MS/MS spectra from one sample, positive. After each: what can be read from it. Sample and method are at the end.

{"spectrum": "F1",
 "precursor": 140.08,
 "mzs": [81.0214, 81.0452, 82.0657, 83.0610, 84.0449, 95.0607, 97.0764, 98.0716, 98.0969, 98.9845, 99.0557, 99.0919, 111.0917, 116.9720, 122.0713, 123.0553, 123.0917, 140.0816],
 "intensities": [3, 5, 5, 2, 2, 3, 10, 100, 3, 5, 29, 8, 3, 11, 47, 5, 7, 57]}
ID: Low-mass fragments fit 122.0713 C6H8N3+. Elutes at 8.7 min.

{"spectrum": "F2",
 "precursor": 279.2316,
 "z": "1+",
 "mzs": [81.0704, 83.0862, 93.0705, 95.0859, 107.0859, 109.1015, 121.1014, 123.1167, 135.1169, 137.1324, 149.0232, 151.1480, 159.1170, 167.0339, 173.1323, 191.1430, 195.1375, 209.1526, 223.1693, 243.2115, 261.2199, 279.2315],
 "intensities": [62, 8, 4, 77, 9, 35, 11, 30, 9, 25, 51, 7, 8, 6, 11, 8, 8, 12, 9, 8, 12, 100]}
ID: Low-mass fragments fit 151.1480 C11H19+, 137.1324 C10H17+, 135.1169 C10H15+, 123.1167 C9H15+, 121.1014 C9H13+, 109.1015 C8H13+, 107.0859 C8H11+, 95.0859 C7H11+, 93.0705 C7H9+, 83.0862 C6H11+, 81.0704 C6H9+. Elutes at 8.7 min.

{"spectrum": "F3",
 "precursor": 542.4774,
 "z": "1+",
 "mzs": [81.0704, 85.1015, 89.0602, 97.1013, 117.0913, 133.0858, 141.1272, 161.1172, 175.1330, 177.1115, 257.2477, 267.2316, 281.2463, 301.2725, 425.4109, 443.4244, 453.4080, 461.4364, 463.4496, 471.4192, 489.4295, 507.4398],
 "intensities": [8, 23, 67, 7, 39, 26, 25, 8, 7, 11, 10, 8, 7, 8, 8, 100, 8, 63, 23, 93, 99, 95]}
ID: Low-mass fragments fit 161.1172 C8H17O3+, 141.1272 C9H17O+, 133.0858 C6H13O3+, 117.0913 C6H13O2+, 97.1013 C7H13+, 89.0602 C4H9O2+, 85.1015 C6H13+, 81.0704 C6H9+. Elutes at 8.7 min.

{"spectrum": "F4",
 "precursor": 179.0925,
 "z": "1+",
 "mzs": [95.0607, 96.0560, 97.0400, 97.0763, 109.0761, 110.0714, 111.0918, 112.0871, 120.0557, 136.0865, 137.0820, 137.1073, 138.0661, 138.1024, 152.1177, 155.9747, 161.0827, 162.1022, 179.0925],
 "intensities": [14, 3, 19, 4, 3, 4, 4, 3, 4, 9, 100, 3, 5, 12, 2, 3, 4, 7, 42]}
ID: Low-mass fragments fit 138.0661 C6H8N3O+, 137.0820 C6H9N4+, 136.0865 C7H10N3+, 97.0400 C4H5N2O+, 95.0607 C5H7N2+. Elutes at 8.7 min.

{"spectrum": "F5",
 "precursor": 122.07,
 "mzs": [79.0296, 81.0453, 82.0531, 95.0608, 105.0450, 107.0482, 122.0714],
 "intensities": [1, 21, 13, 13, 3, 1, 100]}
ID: Low-mass fragments fit 105.0450 C6H5N2+, 95.0608 C5H7N2+, 81.0453 C4H5N2+. Elutes at 8.8 min.

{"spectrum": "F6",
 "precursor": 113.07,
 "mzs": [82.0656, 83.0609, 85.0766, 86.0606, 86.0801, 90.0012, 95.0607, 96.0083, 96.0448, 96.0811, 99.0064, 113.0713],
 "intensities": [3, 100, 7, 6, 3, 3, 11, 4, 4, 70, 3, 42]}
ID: Low-mass fragments fit 95.0607 C5H7N2+, 86.0606 C4H8NO+, 85.0766 C4H9N2+, 83.0609 C4H7N2+. Elutes at 8.8 min.

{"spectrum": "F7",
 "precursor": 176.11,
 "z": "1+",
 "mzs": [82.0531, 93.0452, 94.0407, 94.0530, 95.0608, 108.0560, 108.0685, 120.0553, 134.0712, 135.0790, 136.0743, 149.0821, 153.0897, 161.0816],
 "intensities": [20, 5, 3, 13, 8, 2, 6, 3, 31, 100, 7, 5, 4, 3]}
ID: No confident match or formula. Elutes at 8.8 min.

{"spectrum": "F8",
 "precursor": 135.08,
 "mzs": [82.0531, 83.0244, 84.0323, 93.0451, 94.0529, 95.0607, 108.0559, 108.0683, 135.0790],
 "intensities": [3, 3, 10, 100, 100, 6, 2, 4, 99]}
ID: Low-mass fragments fit 95.0607 C5H7N2+, 93.0451 C5H5N2+. Elutes at 8.8 min.

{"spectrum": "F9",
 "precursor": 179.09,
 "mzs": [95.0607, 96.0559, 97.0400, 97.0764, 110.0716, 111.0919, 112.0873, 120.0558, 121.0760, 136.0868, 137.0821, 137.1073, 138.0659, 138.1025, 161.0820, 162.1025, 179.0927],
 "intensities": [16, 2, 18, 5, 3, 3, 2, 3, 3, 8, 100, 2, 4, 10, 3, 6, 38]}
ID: Low-mass fragments fit 137.0821 C6H9N4+, 97.0400 C4H5N2O+, 95.0607 C5H7N2+. Elutes at 8.9 min.

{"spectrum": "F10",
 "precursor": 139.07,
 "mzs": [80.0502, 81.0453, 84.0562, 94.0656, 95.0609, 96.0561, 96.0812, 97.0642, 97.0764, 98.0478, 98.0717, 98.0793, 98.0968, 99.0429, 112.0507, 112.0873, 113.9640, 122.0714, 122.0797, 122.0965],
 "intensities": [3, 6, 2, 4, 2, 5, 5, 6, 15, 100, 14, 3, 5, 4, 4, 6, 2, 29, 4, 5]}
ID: Unknown. Elutes at 8.9 min.

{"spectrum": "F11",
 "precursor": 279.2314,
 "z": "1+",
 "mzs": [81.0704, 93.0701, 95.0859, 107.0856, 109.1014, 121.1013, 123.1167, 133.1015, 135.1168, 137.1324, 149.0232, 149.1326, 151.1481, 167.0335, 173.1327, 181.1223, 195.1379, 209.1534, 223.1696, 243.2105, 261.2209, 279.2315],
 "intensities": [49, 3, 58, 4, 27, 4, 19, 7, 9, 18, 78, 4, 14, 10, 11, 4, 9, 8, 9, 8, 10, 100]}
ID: Low-mass fragments fit 151.1481 C11H19+, 137.1324 C10H17+, 135.1168 C10H15+, 133.1015 C10H13+, 123.1167 C9H15+, 109.1014 C8H13+, 107.0856 C8H11+, 95.0859 C7H11+, 81.0704 C6H9+. Elutes at 8.9 min.

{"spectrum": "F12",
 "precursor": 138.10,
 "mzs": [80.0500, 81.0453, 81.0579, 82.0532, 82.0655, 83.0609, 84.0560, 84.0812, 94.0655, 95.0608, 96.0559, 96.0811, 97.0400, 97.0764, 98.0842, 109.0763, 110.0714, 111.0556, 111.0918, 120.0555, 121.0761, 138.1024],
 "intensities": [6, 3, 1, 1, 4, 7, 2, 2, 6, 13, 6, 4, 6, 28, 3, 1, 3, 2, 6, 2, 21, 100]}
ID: Low-mass fragments fit 84.0812 C5H10N+. Elutes at 8.9 min.

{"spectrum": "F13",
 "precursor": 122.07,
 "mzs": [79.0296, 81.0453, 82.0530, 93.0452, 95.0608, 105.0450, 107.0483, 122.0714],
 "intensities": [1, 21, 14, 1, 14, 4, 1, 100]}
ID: Low-mass fragments fit 105.0450 C6H5N2+, 95.0608 C5H7N2+, 81.0453 C4H5N2+. Elutes at 8.9 min.

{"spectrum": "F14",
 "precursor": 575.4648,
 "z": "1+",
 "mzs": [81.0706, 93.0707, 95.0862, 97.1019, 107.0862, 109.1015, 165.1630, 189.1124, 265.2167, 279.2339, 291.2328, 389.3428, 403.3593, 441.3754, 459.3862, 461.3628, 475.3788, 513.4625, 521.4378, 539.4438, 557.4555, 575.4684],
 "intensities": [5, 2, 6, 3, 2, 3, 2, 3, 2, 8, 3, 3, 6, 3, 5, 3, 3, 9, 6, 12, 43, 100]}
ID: Low-mass fragments fit 109.1015 C8H13+, 95.0862 C7H11+, 81.0706 C6H9+. Elutes at 8.9 min.

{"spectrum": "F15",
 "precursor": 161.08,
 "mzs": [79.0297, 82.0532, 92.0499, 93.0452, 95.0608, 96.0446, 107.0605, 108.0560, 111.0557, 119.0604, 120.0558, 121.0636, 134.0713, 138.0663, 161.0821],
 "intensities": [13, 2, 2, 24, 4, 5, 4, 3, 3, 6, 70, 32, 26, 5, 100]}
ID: Low-mass fragments fit 107.0605 C6H7N2+, 96.0446 C5H6NO+, 95.0608 C5H7N2+, 93.0452 C5H5N2+, 79.0297 C4H3N2+. Elutes at 9.0 min.

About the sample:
Source: Homo sapiens
Acquired on: Q Exactive
Study design: Fecal samples from participants of a citizen-science gut microbiome project (American Gut and UK gut) were analysed by mass spectrometry.
Sample: material: feces; method: Q Exactive
Dataset: AMG SeedGrant
